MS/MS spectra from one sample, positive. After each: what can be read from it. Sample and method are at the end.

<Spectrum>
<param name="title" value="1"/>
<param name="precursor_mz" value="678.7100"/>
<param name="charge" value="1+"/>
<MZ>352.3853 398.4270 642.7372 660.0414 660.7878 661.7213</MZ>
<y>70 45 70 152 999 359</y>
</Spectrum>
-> Reads as inorganic or metal-containing ion. This scan alone may not settle the call. Retention time: 1507 s.

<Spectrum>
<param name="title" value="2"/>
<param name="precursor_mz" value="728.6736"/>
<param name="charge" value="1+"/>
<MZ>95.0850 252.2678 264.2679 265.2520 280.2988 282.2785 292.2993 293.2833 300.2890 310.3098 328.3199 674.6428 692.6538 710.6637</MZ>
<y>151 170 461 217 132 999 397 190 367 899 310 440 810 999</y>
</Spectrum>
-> Tentatively the lipid Cer 44:0;O5 (C44H89NO6, [M+H]+). Retention time: 1507 s.
Fragment ions: 710.6637: C44H88NO5+ (loss of H2O) | 692.6538: C44H86NO4+ (loss of 2 H2O) | 674.6428: C44H84NO3+ (loss of 3 H2O) | 328.3199: C20H42NO2+ | 310.3098: C20H40NO+ | 300.2890: C18H38NO2+ | 293.2833: C20H37O+ | 292.2993: C20H38N+ | 282.2785: C18H36NO+ | 280.2988: C19H38N+ | 265.2520: C18H33O+ | 264.2679: C18H34N+ | 252.2678: C17H34N+ | 95.0850: C7H11+

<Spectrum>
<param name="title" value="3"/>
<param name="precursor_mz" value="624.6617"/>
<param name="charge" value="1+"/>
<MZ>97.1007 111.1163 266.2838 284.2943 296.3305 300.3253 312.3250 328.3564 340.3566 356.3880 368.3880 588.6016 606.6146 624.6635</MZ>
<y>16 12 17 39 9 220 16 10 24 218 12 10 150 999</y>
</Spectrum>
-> Best ion formula, uncertain: C41H86NO2+. This scan alone may not settle the call. Retention time: 1510 s.
Fragment ions: 624.6635: C41H86NO2+ (precursor) | 368.3880: C24H50NO+ | 356.3880: C23H50NO+ | 340.3566: C22H46NO+ | 328.3564: C21H46NO+ | 312.3250: C20H42NO+ | 300.3253: C19H42NO+ | 296.3305: C20H42N+ | 284.2943: C18H38NO+ | 266.2838: C18H36N+ | 111.1163: C8H15+ | 97.1007: C7H13+

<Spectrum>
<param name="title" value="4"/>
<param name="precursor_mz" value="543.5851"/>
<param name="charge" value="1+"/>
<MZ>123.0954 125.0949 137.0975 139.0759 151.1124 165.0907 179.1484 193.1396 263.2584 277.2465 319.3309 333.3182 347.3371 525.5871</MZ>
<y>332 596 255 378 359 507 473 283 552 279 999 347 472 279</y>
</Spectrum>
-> Best ion formula, uncertain: C39H75+. This scan alone may not settle the call. Much of the strong signal is not assigned to this ion. Retention time: 1511 s.

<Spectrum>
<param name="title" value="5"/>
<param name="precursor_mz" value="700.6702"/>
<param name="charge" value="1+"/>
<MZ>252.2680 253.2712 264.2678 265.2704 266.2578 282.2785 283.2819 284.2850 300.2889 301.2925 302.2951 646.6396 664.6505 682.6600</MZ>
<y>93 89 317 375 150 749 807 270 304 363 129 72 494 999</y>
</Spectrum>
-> Best ion formula, uncertain: C43H88NO5+. The selected precursor is its M+2 isotope peak. Retention time: 1512 s.

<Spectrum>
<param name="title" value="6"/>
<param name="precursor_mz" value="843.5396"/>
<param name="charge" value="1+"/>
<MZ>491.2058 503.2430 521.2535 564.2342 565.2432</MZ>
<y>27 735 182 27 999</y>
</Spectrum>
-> Best ion formula, uncertain: C53H71N4O5+. Retention time: 1514 s.
Fragment ions: 565.2432: C33H33N4O5+ | 521.2535: C32H33N4O3+ | 503.2430: C32H31N4O2+

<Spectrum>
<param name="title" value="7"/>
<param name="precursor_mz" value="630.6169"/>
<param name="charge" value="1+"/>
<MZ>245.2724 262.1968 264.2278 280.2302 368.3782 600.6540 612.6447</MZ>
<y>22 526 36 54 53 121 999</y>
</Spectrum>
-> Best ion formula, uncertain: C42H80NO2+. This scan alone may not settle the call. Much of the strong signal is not assigned to this ion. Retention time: 1516 s.

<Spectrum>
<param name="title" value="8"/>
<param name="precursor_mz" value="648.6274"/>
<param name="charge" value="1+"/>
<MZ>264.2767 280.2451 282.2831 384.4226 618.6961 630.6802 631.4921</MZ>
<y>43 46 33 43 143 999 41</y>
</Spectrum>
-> Best ion formula, uncertain: C42H82NO3+. This scan alone may not settle the call. Much of the strong signal is not assigned to this ion. Retention time: 1516 s.

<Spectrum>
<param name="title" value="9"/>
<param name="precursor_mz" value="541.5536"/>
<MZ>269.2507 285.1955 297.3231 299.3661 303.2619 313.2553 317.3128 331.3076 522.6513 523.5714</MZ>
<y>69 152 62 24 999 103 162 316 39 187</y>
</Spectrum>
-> Best ion formula, uncertain: C35H73O3+. This scan alone may not settle the call. Much of the strong signal is not assigned to this ion. Retention time: 1518 s.

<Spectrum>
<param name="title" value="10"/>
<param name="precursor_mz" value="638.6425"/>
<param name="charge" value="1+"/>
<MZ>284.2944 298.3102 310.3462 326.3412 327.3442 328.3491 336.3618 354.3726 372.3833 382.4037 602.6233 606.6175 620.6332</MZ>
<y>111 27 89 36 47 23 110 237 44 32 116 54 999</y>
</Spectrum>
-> Probably Cer 41:0;O2, C41H83NO3, as [M+H]+. Retention time: 1522 s.
Fragment ions: 620.6332: C41H82NO2+ (loss of H2O) | 606.6175: C40H80NO2+ (loss of CH4O) | 602.6233: C41H80NO+ (loss of 2 H2O) | 372.3833: C23H50NO2+ | 354.3726: C23H48NO+ | 336.3618: C23H46N+ | 310.3462: C21H44N+ | 284.2944: C18H38NO+

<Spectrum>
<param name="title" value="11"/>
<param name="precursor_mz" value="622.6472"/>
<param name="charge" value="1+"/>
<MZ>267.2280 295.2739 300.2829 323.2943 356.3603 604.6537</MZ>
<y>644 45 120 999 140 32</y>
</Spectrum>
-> Best ion formula, uncertain: C41H84NO2+. Retention time: 1523 s.
Fragment ions: 323.2943: C21H39O2+
Structure candidates for C41H80O2 [M+NH4]+, most likely first: 24-methylhexacosyl (Z)-tetradec-9-enoate, CCCCC=CCCCCCCCC(=O)OCCCCCCCCCCCCCCCCCCCCCCCC(C)CC: 0.13 | heptadecyl tetracos-15-enoate, CCCCCCCCC=CCCCCCCCCCCCCCC(=O)OCCCCCCCCCCCCCCCCC: 0.09 | 3,7,11,15-tetramethylhexadec-2-enyl henicosanoate, CCCCCCCCCCCCCCCCCCCCC(=O)OCC=C(C)CCCC(C)CCCC(C)CCCC(C)C: 0.06 | nonadecyl docos-13-enoate, CCCCCCCCC=CCCCCCCCCCCCC(=O)OCCCCCCCCCCCCCCCCCCC: 0.05 | none of these: 0.67

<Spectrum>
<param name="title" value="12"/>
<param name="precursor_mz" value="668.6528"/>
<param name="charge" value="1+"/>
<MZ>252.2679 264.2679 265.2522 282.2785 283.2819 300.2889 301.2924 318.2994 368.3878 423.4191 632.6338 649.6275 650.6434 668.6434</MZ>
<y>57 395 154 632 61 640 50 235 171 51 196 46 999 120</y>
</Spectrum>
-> Probably Cer 42:0;O3, C42H85NO4, as [M+H]+. Retention time: 1523 s.
Fragment ions: 650.6434: C42H84NO3+ (loss of H2O) | 632.6338: C42H82NO2+ (loss of 2 H2O) | 423.4191: C28H55O2+ | 368.3878: C24H50NO+ | 318.2994: C18H40NO3+ | 300.2889: C18H38NO2+ | 282.2785: C18H36NO+ | 265.2522: C18H33O+ | 264.2679: C18H34N+ | 252.2679: C17H34N+

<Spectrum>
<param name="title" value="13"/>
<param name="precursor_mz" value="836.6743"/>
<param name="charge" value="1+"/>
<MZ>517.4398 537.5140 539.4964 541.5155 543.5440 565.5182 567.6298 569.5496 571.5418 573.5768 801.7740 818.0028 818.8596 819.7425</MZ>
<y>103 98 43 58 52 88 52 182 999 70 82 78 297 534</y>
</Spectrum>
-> Best ion formula, uncertain: C53H90NO6+. Retention time: 1524 s.
Fragment ions: 571.5418: C39H71O2+ | 569.5496: C36H73O4+ | 565.5182: C36H69O4+ | 541.5155: C34H69O4+ | 517.4398: C37H57O+

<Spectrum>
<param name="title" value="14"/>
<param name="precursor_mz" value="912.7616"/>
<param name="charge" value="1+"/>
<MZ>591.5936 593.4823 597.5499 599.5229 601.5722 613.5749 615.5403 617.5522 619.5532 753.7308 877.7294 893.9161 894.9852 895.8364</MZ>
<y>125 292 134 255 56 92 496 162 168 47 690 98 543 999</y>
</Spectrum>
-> Composition C57H102NO7+; not identified further. This scan alone may not settle the call. Retention time: 1526 s.

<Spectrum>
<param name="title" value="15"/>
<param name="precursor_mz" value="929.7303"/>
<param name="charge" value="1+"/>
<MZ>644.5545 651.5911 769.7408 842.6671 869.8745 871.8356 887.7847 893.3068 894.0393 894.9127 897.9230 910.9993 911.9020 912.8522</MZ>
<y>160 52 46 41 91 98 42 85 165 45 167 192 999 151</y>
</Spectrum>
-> Composition C59H97N2O6+; not identified further. Another ion of the same compound would help confirm this. Retention time: 1529 s.

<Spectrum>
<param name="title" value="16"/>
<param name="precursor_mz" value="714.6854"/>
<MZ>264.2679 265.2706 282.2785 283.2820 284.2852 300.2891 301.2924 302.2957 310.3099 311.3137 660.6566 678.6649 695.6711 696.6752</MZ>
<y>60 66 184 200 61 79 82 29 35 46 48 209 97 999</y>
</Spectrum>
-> Best ion formula, uncertain: C44H90NO5+. The selected precursor is its M+2 isotope peak. Retention time: 1534 s.

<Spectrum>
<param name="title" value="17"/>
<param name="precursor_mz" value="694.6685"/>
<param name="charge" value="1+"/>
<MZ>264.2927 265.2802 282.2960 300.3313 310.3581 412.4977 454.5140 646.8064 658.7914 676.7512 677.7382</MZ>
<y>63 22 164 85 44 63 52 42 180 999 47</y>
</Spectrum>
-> Composition C44H88NO4+; not identified further. This scan alone may not settle the call. Much of the strong signal is not assigned to this ion. Retention time: 1535 s.

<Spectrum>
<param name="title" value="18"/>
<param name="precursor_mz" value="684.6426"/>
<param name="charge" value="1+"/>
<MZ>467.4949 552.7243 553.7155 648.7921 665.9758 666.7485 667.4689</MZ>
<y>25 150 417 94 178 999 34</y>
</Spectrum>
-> Reads as inorganic or metal-containing ion. Retention time: 1536 s.

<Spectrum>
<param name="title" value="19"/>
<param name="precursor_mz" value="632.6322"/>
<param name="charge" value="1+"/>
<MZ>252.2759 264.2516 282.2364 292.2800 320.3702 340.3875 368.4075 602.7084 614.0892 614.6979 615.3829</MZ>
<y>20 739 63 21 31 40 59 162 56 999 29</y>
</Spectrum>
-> Composition C42H82NO2+; not identified further. This scan alone may not settle the call. Much of the strong signal is not assigned to this ion. Retention time: 1537 s.

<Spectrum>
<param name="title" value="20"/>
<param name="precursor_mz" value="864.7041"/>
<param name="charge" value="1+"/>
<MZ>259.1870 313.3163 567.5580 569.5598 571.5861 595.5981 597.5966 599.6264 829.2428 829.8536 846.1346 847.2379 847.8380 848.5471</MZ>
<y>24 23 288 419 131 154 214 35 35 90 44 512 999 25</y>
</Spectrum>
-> Best ion formula, uncertain: C55H94NO6+. Much of the strong signal is not assigned to this ion. Retention time: 1539 s.

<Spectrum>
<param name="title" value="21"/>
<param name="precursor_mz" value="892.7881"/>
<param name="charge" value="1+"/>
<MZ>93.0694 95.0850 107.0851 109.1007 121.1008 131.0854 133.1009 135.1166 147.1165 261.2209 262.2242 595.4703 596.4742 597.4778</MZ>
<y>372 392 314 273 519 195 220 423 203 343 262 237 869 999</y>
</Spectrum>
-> By mass alone: 147.1165 C11H15+, 135.1166 C10H15+, 133.1009 C10H13+, 131.0854 C10H11+, 121.1008 C9H13+, 109.1007 C8H13+, 107.0851 C8H11+, 95.0850 C7H11+, 93.0694 C7H9+. No confident formula. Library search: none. Retention time: 1543 s.

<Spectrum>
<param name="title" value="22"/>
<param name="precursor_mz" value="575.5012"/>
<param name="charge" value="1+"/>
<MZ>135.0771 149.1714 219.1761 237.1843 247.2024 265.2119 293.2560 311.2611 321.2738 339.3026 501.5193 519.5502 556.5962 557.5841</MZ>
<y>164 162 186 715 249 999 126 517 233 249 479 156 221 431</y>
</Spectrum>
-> Best ion formula, uncertain: C37H67O4+. This scan alone may not settle the call. Retention time: 1543 s.

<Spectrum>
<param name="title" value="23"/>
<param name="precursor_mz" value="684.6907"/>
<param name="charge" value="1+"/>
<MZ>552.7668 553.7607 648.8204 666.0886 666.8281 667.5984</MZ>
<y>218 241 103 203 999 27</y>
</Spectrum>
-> Reads as inorganic or metal-containing ion. Retention time: 1545 s.

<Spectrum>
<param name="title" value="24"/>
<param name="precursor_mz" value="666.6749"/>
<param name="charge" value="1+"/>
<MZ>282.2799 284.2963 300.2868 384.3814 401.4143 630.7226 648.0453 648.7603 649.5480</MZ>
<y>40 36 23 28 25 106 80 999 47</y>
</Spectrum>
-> Composition C43H88NO3+; not identified further. This scan alone may not settle the call. Much of the strong signal is not assigned to this ion. Retention time: 1547 s.

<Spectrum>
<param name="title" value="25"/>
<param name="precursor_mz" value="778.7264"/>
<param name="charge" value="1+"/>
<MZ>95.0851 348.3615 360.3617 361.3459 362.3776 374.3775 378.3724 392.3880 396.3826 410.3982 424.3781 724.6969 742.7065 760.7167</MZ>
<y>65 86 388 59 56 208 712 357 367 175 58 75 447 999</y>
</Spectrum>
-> Tentatively the lipid Cer 49:2;O4 (C49H95NO5, [M+H]+). Retention time: 1550 s.
Fragment ions: 760.7167: C49H94NO4+ (loss of H2O) | 742.7065: C49H92NO3+ (loss of 2 H2O) | 724.6969: C49H90NO2+ (loss of 3 H2O) | 424.3781: C26H50NO3+ | 410.3982: C26H52NO2+ | 396.3826: C25H50NO2+ | 392.3880: C26H50NO+ | 378.3724: C25H48NO+ | 374.3775: C26H48N+ | 362.3776: C25H48N+ | 361.3459: C25H45O+ | 360.3617: C25H46N+ | 348.3615: C24H46N+ | 95.0851: C7H11+

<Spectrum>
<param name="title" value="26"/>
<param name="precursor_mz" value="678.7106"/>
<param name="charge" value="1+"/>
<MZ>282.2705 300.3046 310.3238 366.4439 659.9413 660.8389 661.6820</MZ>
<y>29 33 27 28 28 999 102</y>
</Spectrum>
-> Best ion formula, uncertain: C45H92NO2+. This scan alone may not settle the call. Retention time: 1551 s.

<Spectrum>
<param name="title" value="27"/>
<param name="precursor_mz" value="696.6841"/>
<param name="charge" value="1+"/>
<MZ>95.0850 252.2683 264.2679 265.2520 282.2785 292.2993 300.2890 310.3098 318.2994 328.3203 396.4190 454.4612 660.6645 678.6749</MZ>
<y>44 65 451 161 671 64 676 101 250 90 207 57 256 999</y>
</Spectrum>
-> Tentatively the lipid Cer 44:0;O3 (C44H89NO4, [M+H]+). Retention time: 1552 s.
Fragment ions: 678.6749: C44H88NO3+ (loss of H2O) | 660.6645: C44H86NO2+ (loss of 2 H2O) | 454.4612: C29H60NO2+ | 396.4190: C26H54NO+ | 328.3203: C20H42NO2+ | 318.2994: C18H40NO3+ | 310.3098: C20H40NO+ | 300.2890: C18H38NO2+ | 292.2993: C20H38N+ | 282.2785: C18H36NO+ | 265.2520: C18H33O+ | 264.2679: C18H34N+ | 252.2683: C17H34N+ | 95.0850: C7H11+

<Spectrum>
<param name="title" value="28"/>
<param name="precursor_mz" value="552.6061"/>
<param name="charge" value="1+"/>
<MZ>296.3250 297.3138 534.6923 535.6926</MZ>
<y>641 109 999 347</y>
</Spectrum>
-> Best ion formula, uncertain: C37H78NO+. Retention time: 1556 s.

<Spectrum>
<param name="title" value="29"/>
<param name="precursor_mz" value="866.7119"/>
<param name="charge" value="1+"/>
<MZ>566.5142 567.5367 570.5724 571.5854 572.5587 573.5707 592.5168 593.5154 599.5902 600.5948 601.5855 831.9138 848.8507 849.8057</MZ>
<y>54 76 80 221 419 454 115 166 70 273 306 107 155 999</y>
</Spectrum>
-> Composition C55H94NO6+; not identified further. The selected precursor is its M+2 isotope peak. Retention time: 1560 s.

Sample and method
Source given for the study: soil microbial community
Instrument: LTQ Orbitrap Velos Pro
Preparation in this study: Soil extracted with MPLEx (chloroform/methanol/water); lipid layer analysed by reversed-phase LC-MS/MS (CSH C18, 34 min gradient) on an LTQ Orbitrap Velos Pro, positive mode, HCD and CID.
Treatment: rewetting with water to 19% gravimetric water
Material: arid grassland soil
Time: 20 min after wet-up
Method: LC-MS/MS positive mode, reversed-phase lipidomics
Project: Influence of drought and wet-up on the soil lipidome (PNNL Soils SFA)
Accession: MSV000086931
